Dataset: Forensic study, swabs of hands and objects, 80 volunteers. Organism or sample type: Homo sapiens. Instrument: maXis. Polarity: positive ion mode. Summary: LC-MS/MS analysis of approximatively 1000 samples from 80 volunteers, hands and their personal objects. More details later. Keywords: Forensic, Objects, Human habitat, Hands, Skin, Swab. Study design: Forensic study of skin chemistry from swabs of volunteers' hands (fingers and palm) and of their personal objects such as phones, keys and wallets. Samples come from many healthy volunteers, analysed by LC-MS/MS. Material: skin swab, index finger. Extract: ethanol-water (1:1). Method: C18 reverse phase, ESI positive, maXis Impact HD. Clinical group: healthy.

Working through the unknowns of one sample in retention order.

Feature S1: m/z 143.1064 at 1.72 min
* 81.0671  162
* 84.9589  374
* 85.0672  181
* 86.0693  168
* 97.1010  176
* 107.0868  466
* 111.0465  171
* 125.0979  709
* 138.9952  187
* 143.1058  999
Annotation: Composition C8H15O2+; not identified further.

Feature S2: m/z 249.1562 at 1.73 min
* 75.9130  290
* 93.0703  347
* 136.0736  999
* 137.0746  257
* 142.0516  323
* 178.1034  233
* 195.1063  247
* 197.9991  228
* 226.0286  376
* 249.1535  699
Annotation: Small ions: 93.0703 C7H9+.

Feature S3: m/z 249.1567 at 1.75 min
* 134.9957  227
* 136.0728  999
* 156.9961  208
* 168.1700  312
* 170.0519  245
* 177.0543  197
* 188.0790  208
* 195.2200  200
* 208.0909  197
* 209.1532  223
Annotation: Best ion formula, uncertain: C12H22N2NaO2+. This ion alone may not settle the call. Some main peaks are unassigned, so the spectrum may be mixed.

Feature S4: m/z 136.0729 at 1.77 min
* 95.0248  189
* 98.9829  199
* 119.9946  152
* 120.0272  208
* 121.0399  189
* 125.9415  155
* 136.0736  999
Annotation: Best ion formula, uncertain: C6H11NNaO+. This scan alone may not settle the call.

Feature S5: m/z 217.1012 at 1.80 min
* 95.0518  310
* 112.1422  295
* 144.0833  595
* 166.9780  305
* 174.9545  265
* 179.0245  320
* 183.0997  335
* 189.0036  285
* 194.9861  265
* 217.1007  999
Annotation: No annotation.

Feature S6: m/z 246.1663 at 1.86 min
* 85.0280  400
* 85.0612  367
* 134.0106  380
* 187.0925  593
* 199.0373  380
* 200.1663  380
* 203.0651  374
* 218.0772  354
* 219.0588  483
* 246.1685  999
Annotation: Precursor loses C3H9N to 187.0925.

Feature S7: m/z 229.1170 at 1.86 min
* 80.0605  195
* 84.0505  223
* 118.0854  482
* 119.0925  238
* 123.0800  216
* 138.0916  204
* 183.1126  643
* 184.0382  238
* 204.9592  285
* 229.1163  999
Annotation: Composition C10H17N2O4+; not identified further. This scan alone may not settle the call.

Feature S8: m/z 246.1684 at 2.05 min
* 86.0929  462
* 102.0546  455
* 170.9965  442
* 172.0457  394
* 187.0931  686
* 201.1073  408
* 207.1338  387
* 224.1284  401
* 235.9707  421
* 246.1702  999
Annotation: Best ion formula, uncertain: C12H24NO4+. This scan alone may not settle the call. Some main peaks are unassigned, so the spectrum may be mixed.

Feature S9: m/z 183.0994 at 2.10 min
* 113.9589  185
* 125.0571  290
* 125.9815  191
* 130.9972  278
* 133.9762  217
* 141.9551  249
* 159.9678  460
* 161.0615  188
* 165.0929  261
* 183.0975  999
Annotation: Unassigned.

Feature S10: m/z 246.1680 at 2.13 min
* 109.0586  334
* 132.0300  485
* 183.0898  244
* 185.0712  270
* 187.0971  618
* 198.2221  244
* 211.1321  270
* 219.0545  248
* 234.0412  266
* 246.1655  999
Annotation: Precursor loses H2O + NH3 to 211.1321.

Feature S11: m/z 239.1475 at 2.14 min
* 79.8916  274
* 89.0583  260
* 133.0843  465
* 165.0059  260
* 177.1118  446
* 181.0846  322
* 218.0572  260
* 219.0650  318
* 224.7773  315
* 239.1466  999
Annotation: Composition C10H23O6+; not identified further. This scan alone may not settle the call. Some main peaks are unassigned, so the spectrum may be mixed.

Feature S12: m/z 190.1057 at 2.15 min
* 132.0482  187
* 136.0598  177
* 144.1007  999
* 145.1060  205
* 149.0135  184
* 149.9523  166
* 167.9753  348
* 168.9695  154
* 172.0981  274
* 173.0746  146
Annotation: Best ion formula, uncertain: C8H16NO4+. Some main peaks are unassigned, so the spectrum may be mixed.

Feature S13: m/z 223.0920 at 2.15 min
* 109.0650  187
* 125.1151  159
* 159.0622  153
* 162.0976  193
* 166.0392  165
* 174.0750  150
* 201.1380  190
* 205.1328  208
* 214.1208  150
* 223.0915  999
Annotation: Precursor loses H3PO4 to 125.1151. Small ions: 109.0650 C7H9O+.

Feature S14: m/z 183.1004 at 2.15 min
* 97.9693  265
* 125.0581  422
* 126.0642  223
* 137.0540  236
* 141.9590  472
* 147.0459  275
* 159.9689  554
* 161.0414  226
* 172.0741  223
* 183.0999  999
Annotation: Best ion formula, uncertain: C10H15O3+. Some main peaks are unassigned, so the spectrum may be mixed.

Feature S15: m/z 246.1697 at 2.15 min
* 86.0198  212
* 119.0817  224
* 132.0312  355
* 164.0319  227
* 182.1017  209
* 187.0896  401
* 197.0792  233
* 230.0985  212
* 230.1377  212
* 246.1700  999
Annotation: Best ion formula, uncertain: C12H24NO4+. Some main peaks are unassigned, so the spectrum may be mixed.

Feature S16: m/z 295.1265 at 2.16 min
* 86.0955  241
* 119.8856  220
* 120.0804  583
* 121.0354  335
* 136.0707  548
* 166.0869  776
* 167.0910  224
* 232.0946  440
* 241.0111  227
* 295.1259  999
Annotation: Best ion formula, uncertain: C14H19N2O5+. This scan alone may not settle the call.

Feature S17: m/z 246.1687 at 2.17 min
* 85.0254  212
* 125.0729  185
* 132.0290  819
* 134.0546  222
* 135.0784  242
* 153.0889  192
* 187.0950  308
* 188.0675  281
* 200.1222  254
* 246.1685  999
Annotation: Best ion formula, uncertain: C12H24NO4+. Some main peaks are unassigned, so the spectrum may be mixed.

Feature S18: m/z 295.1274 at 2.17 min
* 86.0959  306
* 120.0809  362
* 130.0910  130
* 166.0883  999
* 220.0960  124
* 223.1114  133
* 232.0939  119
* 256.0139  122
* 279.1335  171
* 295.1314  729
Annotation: Precursor loses C2H5NO2 to 220.0960. Small ions: 120.0809 C8H10N+, 86.0959 C5H12N+.

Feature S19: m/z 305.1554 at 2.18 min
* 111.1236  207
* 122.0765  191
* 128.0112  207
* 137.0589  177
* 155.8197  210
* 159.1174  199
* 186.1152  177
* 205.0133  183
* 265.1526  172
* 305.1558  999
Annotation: Composition C12H26NaO7+; not identified further. This ion alone may not settle the call. Some main peaks are unassigned, so the spectrum may be mixed.

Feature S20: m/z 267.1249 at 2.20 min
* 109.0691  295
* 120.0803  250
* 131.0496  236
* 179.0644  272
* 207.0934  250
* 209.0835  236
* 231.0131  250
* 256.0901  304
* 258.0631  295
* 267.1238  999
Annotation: Small ions: 120.0803 C8H10N+.

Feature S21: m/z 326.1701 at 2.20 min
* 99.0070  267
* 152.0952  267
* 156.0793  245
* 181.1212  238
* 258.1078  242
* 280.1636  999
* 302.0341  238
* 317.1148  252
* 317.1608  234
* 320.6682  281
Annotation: Precursor loses CH2O2 to 280.1636, C5H8 to 258.1078. Small ions: 99.0070 C4H3O3+. Candidate ion formulas, none certain: C15H24N3O5+ (score 0.42, explains 48%).

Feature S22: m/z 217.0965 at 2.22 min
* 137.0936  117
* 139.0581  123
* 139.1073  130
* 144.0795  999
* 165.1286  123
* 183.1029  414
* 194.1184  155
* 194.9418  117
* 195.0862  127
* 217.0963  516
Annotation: Best ion formula, uncertain: C12H13N2O2+. Some main peaks are unassigned, so the spectrum may be mixed.

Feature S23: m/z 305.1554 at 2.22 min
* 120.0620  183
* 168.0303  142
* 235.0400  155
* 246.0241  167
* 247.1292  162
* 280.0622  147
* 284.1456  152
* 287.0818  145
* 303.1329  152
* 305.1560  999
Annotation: Composition C12H26NaO7+; not identified further. This ion alone may not settle the call. Some main peaks are unassigned, so the spectrum may be mixed.

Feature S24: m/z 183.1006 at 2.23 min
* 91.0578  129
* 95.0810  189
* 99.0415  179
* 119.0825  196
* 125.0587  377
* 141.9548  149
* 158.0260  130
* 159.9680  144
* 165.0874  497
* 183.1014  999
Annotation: Composition C10H15O3+; not identified further. Some main peaks are unassigned, so the spectrum may be mixed.

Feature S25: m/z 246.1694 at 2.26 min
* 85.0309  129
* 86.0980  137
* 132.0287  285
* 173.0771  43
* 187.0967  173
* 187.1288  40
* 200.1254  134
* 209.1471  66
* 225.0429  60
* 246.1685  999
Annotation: Best ion formula, uncertain: C12H24NO4+.

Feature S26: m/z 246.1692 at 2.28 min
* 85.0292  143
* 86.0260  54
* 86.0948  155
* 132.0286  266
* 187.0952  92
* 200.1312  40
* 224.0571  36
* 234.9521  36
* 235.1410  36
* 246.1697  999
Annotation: Best ion formula, uncertain: C12H24NO4+.

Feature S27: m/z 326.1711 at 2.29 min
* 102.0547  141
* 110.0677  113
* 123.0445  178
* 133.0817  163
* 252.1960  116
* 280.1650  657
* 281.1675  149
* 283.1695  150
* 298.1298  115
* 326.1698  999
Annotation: Precursor loses CH2O2 to 280.1650. Small ions: 123.0445 C7H7O2+, 102.0547 C4H8NO2+.

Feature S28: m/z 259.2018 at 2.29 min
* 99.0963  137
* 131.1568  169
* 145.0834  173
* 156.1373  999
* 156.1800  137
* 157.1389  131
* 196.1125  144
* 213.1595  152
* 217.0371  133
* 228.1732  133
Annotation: Precursor loses C2H6O to 213.1595.

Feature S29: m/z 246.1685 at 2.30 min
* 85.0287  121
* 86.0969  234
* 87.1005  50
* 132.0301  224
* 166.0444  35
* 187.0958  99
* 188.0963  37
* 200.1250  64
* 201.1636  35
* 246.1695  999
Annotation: Best ion formula, uncertain: C12H24NO4+.

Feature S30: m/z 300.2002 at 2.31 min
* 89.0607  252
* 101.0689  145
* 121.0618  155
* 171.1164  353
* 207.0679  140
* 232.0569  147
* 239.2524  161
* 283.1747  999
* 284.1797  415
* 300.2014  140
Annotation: Best ion formula, uncertain: C12H30NO7+. This scan alone may not settle the call. Some main peaks are unassigned, so the spectrum may be mixed.
